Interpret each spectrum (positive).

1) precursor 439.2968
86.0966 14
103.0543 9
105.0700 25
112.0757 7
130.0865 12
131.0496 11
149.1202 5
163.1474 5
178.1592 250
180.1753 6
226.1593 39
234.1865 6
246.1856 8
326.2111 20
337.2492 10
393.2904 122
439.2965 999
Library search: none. Candidate ion formulas, none certain: C27H39N2O3+ (score 0.88, explains 100%). Top candidate: [M+H]+ of C27H38N2O3. If C27H39N2O3+: main product ions: 393.2904 C26H37N2O+, 326.2111 C21H28NO2+, 226.1593 C16H20N+, 178.1592 C12H20N+, 131.0496 C9H7O+, 130.0865 C6H12NO2+, 105.0700 C8H9+, 86.0966 C5H12N+. Losses from the precursor: CH2O2 to 393.2904. Eluted at 263 s.

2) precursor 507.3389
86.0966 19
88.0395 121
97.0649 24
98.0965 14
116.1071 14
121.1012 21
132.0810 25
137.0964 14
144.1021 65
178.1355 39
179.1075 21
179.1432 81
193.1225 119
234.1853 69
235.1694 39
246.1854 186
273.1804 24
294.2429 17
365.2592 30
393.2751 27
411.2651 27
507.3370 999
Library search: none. No formula scored well. Small ions: 144.1021 C7H14NO2+, 137.0964 C9H13O+, 132.0810 C9H10N+, 121.1012 C9H13+, 98.0965 C6H12N+, 97.0649 C6H9O+, 88.0395 C3H6NO2+, 86.0966 C5H12N+. Eluted at 265 s.

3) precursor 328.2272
93.0700 11 C7H9+
103.0542 17 C8H7+
107.0492 10 C7H7O+
107.0855 18 C8H11+
120.0810 9 C8H10N+
121.1013 18 C9H13+
131.0492 19 C9H7O+
136.1122 193 C9H14N+
150.1279 90 C10H16N+
163.1481 19 C12H19+
164.1436 17 C11H18N+
178.1592 149 C12H20N+
179.1670 59
180.1749 15 C12H22N+
208.1333 25 C12H18NO2+
244.1333 13 C15H18NO2+
256.1330 23 C16H18NO2+
282.2212 12 C20H28N+
284.1643 31 C18H22NO2+
298.1801 59 C19H24NO2+
310.2737 13
328.2274 999 precursor
Ion C21H30NO2+, likely [M+H]+ of C21H29NO2; structure open. Estimated probability 0.84. Eluted at 265 s.

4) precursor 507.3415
86.0967 14
88.0395 147 C3H6NO2+
103.0544 13
105.0700 10
121.1013 9
131.0493 64 C9H7O+
133.1014 10
137.0963 14
144.1021 39 C7H14NO2+
175.1122 12
179.1069 52 C11H15O2+
179.1431 36 C12H19O+
193.1225 490 C12H17O2+
217.1590 12
223.1697 16
234.1851 39 C15H24NO+
235.1696 126 C15H23O2+
246.1854 105 C16H24NO+
273.1812 20
331.2743 20 C21H35N2O+
377.2801 15
507.3409 999 precursor
Tentative composition C28H47N2O6+. Estimated probability 0.58. Eluted at 267 s.

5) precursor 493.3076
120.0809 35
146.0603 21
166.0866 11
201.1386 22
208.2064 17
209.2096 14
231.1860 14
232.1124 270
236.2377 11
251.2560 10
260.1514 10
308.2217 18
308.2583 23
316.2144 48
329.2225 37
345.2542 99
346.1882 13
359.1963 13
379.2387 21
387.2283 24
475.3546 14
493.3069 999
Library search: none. Candidate ion formulas, none certain: C30H41N2O4+ (score 0.10, explains 93%). Small ions: 120.0809 C8H10N+. Eluted at 267 s.

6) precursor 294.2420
93.0701 14 C7H9+
107.0857 16 C8H11+
121.1014 17 C9H13+
132.0811 16 C9H10N+
136.1123 179 C9H14N+
150.1280 84 C10H16N+
163.1484 39 C12H19+
164.1434 24 C11H18N+
166.1230 37 C10H16NO+
171.1380 29 C10H19O2+
178.1593 124 C12H20N+
179.1671 67
180.1751 10 C12H22N+
210.1496 12 C12H20NO2+
220.1333 10
222.1494 26 C13H20NO2+
238.1804 29 C14H24NO2+
248.2370 14 C17H30N+
250.1803 24 C15H24NO2+
264.1961 52 C16H26NO2+
292.2271 8
294.2430 999 precursor
Ion C18H32NO2+, likely [M+H]+ of C18H31NO2; structure open. Estimated probability 0.89. Eluted at 267 s.

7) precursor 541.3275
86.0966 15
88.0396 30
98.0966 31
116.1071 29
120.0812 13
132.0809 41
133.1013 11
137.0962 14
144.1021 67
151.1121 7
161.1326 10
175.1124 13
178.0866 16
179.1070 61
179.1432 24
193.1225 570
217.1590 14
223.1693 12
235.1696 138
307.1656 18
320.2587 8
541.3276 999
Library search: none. Candidate ion formulas, none certain: C31H45N2O6+ (score 0.22, explains 100%). Small ions: 144.1021 C7H14NO2+, 132.0809 C9H10N+, 98.0966 C6H12N+, 88.0396 C3H6NO2+. Eluted at 268 s.

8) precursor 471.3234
136.1122 120 C9H14N+
137.1200 120
196.1334 30
224.2014 14
252.1958 999 C15H26NO2+
262.2530 24
286.1799 64 C18H24NO2+
471.3246 23 precursor
Tentative composition C28H43N2O4+. Estimated probability 0.80. Eluted at 269 s.

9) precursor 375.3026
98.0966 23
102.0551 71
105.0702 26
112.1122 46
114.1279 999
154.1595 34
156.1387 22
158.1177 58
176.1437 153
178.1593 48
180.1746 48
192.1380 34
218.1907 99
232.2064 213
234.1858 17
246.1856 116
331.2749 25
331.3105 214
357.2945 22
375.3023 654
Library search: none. Candidate ion formulas, none certain: C23H39N2O2+ (score 0.72, explains 97%). Top candidate: [M+H]+ of C23H38N2O2. If C23H39N2O2+: fragment formulas: 331.3105 C22H39N2+, 246.1856 C16H24NO+, 232.2064 C16H26N+, 218.1907 C15H24N+, 180.1746 C12H22N+, 178.1593 C12H20N+, 176.1437 C12H18N+, 158.1177 C8H16NO2+, 114.1279 C7H16N+, 112.1122 C7H14N+, 102.0551 C4H8NO2+. Eluted at 270 s.

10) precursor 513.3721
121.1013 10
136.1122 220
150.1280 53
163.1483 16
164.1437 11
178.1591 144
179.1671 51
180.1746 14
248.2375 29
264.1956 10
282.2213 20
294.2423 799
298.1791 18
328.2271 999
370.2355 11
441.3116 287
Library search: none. No formula scored well. Small ions: 150.1280 C10H16N+, 136.1122 C9H14N+. Eluted at 272 s.

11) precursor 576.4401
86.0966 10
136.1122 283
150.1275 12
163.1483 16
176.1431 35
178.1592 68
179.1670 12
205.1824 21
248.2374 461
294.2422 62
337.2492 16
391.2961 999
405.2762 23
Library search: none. Candidate ion formulas, none certain: C31H63NO6P+ (score 0.46, explains 100%). Small ions: 136.1122 C9H14N+. Eluted at 273 s.

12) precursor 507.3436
86.0965 19 C5H12N+
88.0395 71 C3H6NO2+
98.0965 41 C6H12N+
116.1071 42 C6H14NO+
132.1021 8
133.1016 9
137.0963 7
144.1020 90 C7H14NO2+
161.1326 11
167.1064 7
179.1069 43 C11H15O2+
179.1429 23 C12H19O+
193.1225 359 C12H17O2+
217.1591 10
223.1698 9
227.1748 7
235.1694 101 C15H23O2+
250.2537 10
251.2560 14
273.1806 16 C13H25N2O4+
320.2592 8
507.3432 999 precursor
Tentative composition C28H47N2O6+. Estimated probability 0.58. Eluted at 273 s.

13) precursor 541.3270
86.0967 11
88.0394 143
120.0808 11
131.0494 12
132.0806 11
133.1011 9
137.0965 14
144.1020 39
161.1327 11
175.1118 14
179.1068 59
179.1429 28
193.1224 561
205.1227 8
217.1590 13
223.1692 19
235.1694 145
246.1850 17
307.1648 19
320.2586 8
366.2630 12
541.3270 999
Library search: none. Candidate ion formulas, none certain: C31H45N2O6+ (score 0.23, explains 100%). Small ions: 88.0394 C3H6NO2+. Eluted at 274 s.

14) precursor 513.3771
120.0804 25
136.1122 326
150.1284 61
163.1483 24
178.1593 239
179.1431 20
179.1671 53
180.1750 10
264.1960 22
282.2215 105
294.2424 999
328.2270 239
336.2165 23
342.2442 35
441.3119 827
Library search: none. No formula scored well. Small ions: 150.1284 C10H16N+, 136.1122 C9H14N+. Eluted at 275 s.

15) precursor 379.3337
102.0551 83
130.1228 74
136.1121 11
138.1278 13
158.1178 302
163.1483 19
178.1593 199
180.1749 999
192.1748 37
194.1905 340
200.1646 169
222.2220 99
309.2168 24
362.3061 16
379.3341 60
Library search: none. Candidate ion formulas, none certain: C23H43N2O2+ (score 0.74, explains 97%). Top candidate: [M+H]+ of C23H42N2O2. If C23H43N2O2+: assigned ions: 222.2220 C15H28N+, 200.1646 C11H22NO2+, 194.1905 C13H24N+, 180.1749 C12H22N+, 178.1593 C12H20N+, 158.1178 C8H16NO2+, 130.1228 C7H16NO+, 102.0551 C4H8NO2+. Eluted at 280 s.

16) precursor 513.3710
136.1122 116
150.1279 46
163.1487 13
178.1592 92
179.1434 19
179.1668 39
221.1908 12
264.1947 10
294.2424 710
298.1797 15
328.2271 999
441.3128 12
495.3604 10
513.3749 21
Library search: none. Candidate ion formulas, none certain: C31H49N2O4+ (score 0.31, explains 100%). Small ions: 136.1122 C9H14N+. Eluted at 284 s.

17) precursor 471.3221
108.0808 14
136.1122 124 C9H14N+
137.1201 109
252.1958 17
284.1645 23
286.1800 999 C18H24NO2+
471.3223 144 precursor
Ion C28H43N2O4+, likely [M+H]+ of C28H42N2O4; structure open. Estimated probability 0.71. Eluted at 285 s.

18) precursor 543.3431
86.0966 35
111.1043 40
132.0809 61 C9H10N+
170.1179 42 C9H16NO2+
174.1279 29
180.1747 38
191.1305 63
192.1384 124 C12H18NO+
221.1050 34
226.1805 453 C13H24NO2+
234.1127 43 C13H16NO3+
249.1722 40
262.2166 352 C17H28NO+
278.1749 91 C16H24NO3+
280.2271 57 C17H30NO2+
306.2060 999 C18H28NO3+
324.2169 154 C18H30NO4+
340.1909 30
350.2483 91 C24H32NO+
356.2220 40 C22H30NO3+
358.2013 71 C21H28NO4+
525.3328 739 C31H45N2O5+
Ion C31H47N2O6+, likely [M+H]+ of C31H46N2O6; structure open. Estimated probability 0.72. Eluted at 285 s.

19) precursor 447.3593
102.0551 580 C4H8NO2+
158.1178 832 C8H16NO2+
186.1852 12
214.1804 682 C12H24NO2+
234.1855 999 C15H24NO+
246.1854 118 C16H24NO+
345.2528 12
447.3611 232 precursor
Tentative composition C27H47N2O3+. Estimated probability 0.52. Eluted at 287 s.

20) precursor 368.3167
79.0544 23
86.0966 53 C5H12N+
93.0699 84 C7H9+
107.0856 131 C8H11+
109.1012 16
121.1012 184 C9H13+
132.1019 55 C6H14NO2+
135.1168 74 C10H15+
136.1121 79 C9H14N+
137.1199 45
150.1278 144 C10H16N+
151.1357 21
163.1482 600 C12H19+
164.1434 106 C11H18N+
165.1639 29
179.1669 440
180.1747 19
192.1747 19
206.1904 20
248.2373 84 C17H30N+
252.1955 22
294.2422 999 C18H32NO2+
Ion C22H42NO3+, likely [M+H]+ of C22H41NO3; structure open. Estimated probability 0.89. Eluted at 288 s.

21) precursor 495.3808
86.0966 126 C5H12N+
105.0700 243 C8H9+
132.1020 97 C6H14NO2+
135.1170 67 C10H15+
142.0865 996 C7H12NO2+
163.1484 172 C12H19+
198.1490 705 C11H20NO2+
205.1953 399 C15H25+
207.2111 144 C15H27+
232.1333 103 C14H18NO2+
244.1698 321 C16H22NO+
262.2162 106 C17H28NO+
264.2321 999 C17H30NO+
266.1750 157 C15H24NO3+
292.2269 196 C18H30NO2+
296.2006 858
298.2161 309
310.2379 376 C18H32NO3+
318.2793 411 C21H36NO+
364.2852 233 C22H38NO3+
459.3580 84 C28H47N2O3+
495.3762 477 precursor
Tentative composition C28H51N2O5+. Estimated probability 0.58. Eluted at 288 s.

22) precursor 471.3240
108.0808 21
121.1014 12
136.1122 184 C9H14N+
137.1200 150
196.1331 13
250.1802 13
252.1959 400 C15H26NO2+
284.1651 24
284.2370 51 C20H30N+
285.2406 123
286.1800 999 C18H24NO2+
286.2436 114
Ion C28H43N2O4+, likely [M+H]+ of C28H42N2O4; structure open. Likely class: Carboxylic acids and derivatives. Estimated probability 0.72. Eluted at 290 s.

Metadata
Organism or sample type: Amycolatopsis
Mass spectrometer: Q-Exactive
Preparation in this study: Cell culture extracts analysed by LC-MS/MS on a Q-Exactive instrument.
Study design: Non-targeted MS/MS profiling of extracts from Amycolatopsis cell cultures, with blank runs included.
Material: cell culture extract
Method: Q-Exactive LC-MS/MS
Project: Amycolatopsis Extracts
